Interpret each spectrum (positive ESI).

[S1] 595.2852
57.0701 28 C4H9+
71.0856 28 C5H11+
176.9924 23 C3H7NaO5P+
203.0526 30 C6H12NaO6+
265.0084 46 C6H11NaO8P+
283.0188 107 C6H13NaO9P+
313.2734 84 C19H37O3+
415.2218 166 C19H37NaO6P+
433.2321 18 C19H39NaO7P+
577.2743 21 C25H47NaO11P+ (loss of H2O)
595.2852 999 C25H49NaO12P+ precursor
ID: Likely the lipid LPI 16:0 (C25H49O12P, [M+Na]+). Confidence 0.82.

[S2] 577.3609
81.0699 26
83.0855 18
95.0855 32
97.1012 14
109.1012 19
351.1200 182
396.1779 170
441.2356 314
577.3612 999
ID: By mass alone: 109.1012 C8H13+, 95.0855 C7H11+, 83.0855 C6H11+, 81.0699 C6H9+. Ranked ion formulas (unconfirmed): C28H54N2O8P+, score 0.46; C33H50N2NaO5+, score 0.16. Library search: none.

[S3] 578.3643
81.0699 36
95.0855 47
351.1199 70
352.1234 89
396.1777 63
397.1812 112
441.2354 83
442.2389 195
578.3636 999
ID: By mass alone: 95.0855 C7H11+, 81.0699 C6H9+. No formula scored well. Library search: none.

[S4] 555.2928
57.0701 118 C4H9+
71.0856 112 C5H11+
81.0699 55 C6H9+
83.0856 51 C6H11+
85.1012 67 C6H13+
95.0856 92 C7H11+
98.9842 196 H4O4P+
109.1013 46 C8H13+
155.0105 699 C3H8O5P+
239.2371 77 C16H31O+
313.2737 999 C19H37O3+
317.0632 102 C9H18O10P+
393.2400 145 C19H38O6P+
401.2897 80 C22H41O6+
537.2825 312 C25H46O10P+ (loss of H2O)
555.2922 221 C25H48O11P+ precursor
ID: Likely the lipid LPI 16:0 (C25H49O12P, [M+H-H2O]+). Confidence 0.83.

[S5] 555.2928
57.0701 114 C4H9+
71.0856 113 C5H11+
81.0699 59 C6H9+
83.0855 52 C6H11+
85.1012 64 C6H13+
95.0855 95 C7H11+
98.9842 203 H4O4P+
155.0104 700 C3H8O5P+
239.2368 87 C16H31O+
313.2735 999 C19H37O3+
317.0629 101 C9H18O10P+
393.2397 146 C19H38O6P+
401.2892 80 C22H41O6+
537.2825 333 C25H46O10P+ (loss of H2O)
555.2919 256 C25H48O11P+ precursor
ID: Likely the lipid LPI 16:0 (C25H49O12P, [M+H-H2O]+). Confidence 0.82.

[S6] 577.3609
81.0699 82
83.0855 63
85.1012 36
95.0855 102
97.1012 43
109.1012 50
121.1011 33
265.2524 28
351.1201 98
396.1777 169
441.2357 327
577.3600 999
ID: By mass alone: 121.1011 C9H13+, 109.1012 C8H13+, 97.1012 C7H13+, 95.0855 C7H11+, 85.1012 C6H13+, 83.0855 C6H11+, 81.0699 C6H9+. Ranked ion formulas (unconfirmed): C28H54N2O8P+, score 0.46; C33H50N2NaO5+, score 0.16. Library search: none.

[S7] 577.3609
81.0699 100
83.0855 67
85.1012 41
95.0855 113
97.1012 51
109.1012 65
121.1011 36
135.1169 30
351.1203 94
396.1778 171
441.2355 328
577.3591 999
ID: By mass alone: 135.1169 C10H15+, 121.1011 C9H13+, 109.1012 C8H13+, 97.1012 C7H13+, 95.0855 C7H11+, 85.1012 C6H13+, 83.0855 C6H11+, 81.0699 C6H9+. Ranked ion formulas (unconfirmed): C28H54N2O8P+, score 0.46; C33H50N2NaO5+, score 0.16. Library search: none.

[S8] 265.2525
69.0699 217 C5H9+
83.0855 195 C6H11+
95.0855 209 C7H11+
247.2419 371 C18H31+ (loss of H2O)
265.2525 999 C18H33O+ precursor
ID: Composition C18H33O+; not identified further. Confidence 1.00.

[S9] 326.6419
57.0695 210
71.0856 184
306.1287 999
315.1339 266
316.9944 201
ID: By mass alone: 71.0856 C5H11+, 57.0695 C4H9+. No formula scored well. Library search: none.

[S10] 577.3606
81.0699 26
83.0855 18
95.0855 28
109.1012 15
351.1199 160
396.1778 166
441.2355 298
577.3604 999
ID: By mass alone: 109.1012 C8H13+, 95.0855 C7H11+, 83.0855 C6H11+, 81.0699 C6H9+. Ranked ion formulas (unconfirmed): C28H54N2O8P+, score 0.37; C33H50N2NaO5+, score 0.13. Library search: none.

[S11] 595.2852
57.0701 31 C4H9+
71.0856 27 C5H11+
176.9924 26 C3H7NaO5P+
203.0528 28 C6H12NaO6+
265.0084 48 C6H11NaO8P+
283.0190 114 C6H13NaO9P+
313.2736 93 C19H37O3+
415.2219 177 C19H37NaO6P+
577.2754 21 C25H47NaO11P+ (loss of H2O)
595.2855 999 C25H49NaO12P+ precursor
ID: Likely the lipid LPI 16:0 (C25H49O12P, [M+Na]+). Confidence 0.82.

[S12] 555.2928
98.9842 194 H4O4P+
155.0104 695 C3H8O5P+
313.2736 999 C19H37O3+
393.2399 140 C19H38O6P+
537.2824 327 C25H46O10P+ (loss of H2O)
555.2932 270 C25H48O11P+ precursor
ID: Likely the lipid LPI 16:0 (C25H49O12P, [M+H-H2O]+). This scan alone may not settle the call. Confidence 0.78.

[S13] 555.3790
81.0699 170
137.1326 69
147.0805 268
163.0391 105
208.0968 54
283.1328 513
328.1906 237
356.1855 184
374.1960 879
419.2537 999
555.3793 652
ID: Ranked ion formulas (unconfirmed): C33H51N2O5+, score 0.80. Assuming C33H51N2O5+: main product ions: 419.2537 C23H35N2O5+, 374.1960 C21H28NO5+, 356.1855 C21H26NO4+, 328.1906 C20H26NO3+, 283.1328 C18H19O3+, 208.0968 C11H14NO3+, 163.0391 C9H7O3+, 147.0805 C10H11O+, 137.1326 C10H17+, 81.0699 C6H9+. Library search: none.

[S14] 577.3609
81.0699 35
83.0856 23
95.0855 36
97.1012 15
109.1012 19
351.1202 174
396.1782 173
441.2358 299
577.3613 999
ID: By mass alone: 109.1012 C8H13+, 97.1012 C7H13+, 95.0855 C7H11+, 83.0856 C6H11+, 81.0699 C6H9+. Ranked ion formulas (unconfirmed): C28H54N2O8P+, score 0.46; C33H50N2NaO5+, score 0.17. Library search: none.

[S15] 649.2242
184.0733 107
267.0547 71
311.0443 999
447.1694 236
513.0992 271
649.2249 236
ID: Ranked ion formulas (unconfirmed): C30H37N2O14+, score 0.50. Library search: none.

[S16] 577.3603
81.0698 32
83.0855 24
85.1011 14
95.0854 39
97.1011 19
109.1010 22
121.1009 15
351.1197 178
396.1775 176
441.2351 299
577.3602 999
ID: By mass alone: 109.1010 C8H13+, 97.1011 C7H13+, 95.0854 C7H11+, 83.0855 C6H11+, 81.0698 C6H9+. Ranked ion formulas (unconfirmed): C30H49N4O7+, score 0.17; C28H54N2O8P+, score 0.14. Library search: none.
